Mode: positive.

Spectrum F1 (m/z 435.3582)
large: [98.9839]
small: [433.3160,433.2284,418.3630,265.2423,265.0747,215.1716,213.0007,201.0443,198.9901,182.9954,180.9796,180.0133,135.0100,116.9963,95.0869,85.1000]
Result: Tentatively Tris(2-ethylhexyl)phosphate, CCCCC(CC)COP(=O)(OCC(CC)CCCC)OCC(CC)CCCC (C24H51O4P, [M+H]+). Class: Organic phosphoric acids and derivatives. A better scan would help confirm this. Estimated probability 0.52. tR 8.2 min.
Annotated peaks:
- 98.9839: H4O4P+
Chance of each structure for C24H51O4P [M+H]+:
- Tris(2-ethylhexyl)phosphate, CCCCC(CC)COP(=O)(OCC(CC)CCCC)OCC(CC)CCCC: 52%
- trioctyl phosphate, CCCCCCCCOP(=O)(OCCCCCCCC)OCCCCCCCC: 12%
- tris(6-methylheptan-2-yl) phosphate, CC(C)CCCC(C)OP(=O)(OC(C)CCCC(C)C)OC(C)CCCC(C)C: 5%
- trioctan-4-yl phosphate, CCCCC(CCC)OP(=O)(OC(CCC)CCCC)OC(CCC)CCCC: 4%
- tris(5-methylheptyl) phosphate, CCC(C)CCCCOP(=O)(OCCCCC(C)CC)OCCCCC(C)CC: 4%
- other: 23%

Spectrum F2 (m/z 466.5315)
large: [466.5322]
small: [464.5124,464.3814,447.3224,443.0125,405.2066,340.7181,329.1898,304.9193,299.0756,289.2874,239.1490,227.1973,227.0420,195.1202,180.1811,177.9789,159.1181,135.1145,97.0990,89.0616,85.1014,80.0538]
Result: Tentative composition C32H68N+. A better scan would help confirm this. tR 8.3 min.

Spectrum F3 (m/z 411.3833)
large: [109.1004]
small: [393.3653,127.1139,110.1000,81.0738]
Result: Tentative composition C26H51O3+. A better scan would help confirm this. Estimated probability 0.84. tR 8.4 min.
Annotated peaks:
- 109.1004: C8H13+

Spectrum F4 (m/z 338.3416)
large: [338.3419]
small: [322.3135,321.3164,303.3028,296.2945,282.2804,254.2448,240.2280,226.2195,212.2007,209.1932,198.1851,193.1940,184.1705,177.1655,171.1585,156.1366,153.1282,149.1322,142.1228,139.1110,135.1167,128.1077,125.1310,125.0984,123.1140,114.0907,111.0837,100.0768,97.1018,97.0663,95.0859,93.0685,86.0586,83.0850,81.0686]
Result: Ion C22H44NO+, likely [M+H]+ of C22H43NO; structure open. Class: Fatty Acyls. Estimated probability 0.95. tR 8.4 min.
Annotated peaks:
- 338.3419: C22H44NO+ precursor
- 321.3164: C22H41O+ (loss of NH3)
- 303.3028: C22H39+ (loss of H2O + NH3)
- 296.2945: C19H38NO+ (loss of C3H6)
- 282.2804: C18H36NO+ (loss of C4H8)
- 212.2007: C13H26NO+
- 198.1851: C12H24NO+
- 193.1940: C14H25+
- 149.1322: C11H17+
- 142.1228: C8H16NO+
- 139.1110: C9H15O+
- 135.1167: C10H15+
- 128.1077: C7H14NO+
- 114.0907: C6H12NO+
- 97.1018: C7H13+
- 95.0859: C7H11+
- 83.0850: C6H11+

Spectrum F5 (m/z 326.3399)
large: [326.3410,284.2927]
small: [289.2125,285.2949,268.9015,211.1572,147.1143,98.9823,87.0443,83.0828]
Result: The ion is C21H44NO+. A better scan would help confirm this. tR 8.4 min.

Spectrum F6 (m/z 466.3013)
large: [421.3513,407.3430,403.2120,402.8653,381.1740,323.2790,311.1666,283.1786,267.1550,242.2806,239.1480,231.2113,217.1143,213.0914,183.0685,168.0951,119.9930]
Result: Tentative composition C26H44NO4S+. A better scan would help confirm this. tR 8.5 min.

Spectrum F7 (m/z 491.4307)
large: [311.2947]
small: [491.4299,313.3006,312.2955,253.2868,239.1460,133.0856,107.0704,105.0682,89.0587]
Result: The ion is C28H59O6+. A better scan would help confirm this. Much of the strong signal is not assigned to this ion. tR 8.5 min.

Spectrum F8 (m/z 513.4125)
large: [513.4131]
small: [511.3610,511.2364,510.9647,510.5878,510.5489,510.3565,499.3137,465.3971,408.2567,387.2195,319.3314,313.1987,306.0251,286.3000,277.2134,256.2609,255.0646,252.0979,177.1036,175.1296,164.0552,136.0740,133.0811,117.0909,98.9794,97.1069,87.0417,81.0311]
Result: Tentative composition C28H58NaO6+. This ion alone may not settle the call. tR 8.5 min.

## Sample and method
Organism: Homo sapiens
Instrument: maXis impact HD
Preparation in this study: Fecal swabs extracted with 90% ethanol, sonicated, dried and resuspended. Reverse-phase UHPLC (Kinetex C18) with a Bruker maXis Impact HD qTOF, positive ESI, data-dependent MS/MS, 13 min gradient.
Material: stool (fecal swab)
Extract: 90% ethanol-water
Method: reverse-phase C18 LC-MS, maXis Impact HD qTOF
Data set: American Gut Phase 1 - Metabolomics
Keywords: human, stool, fecal, metabolome
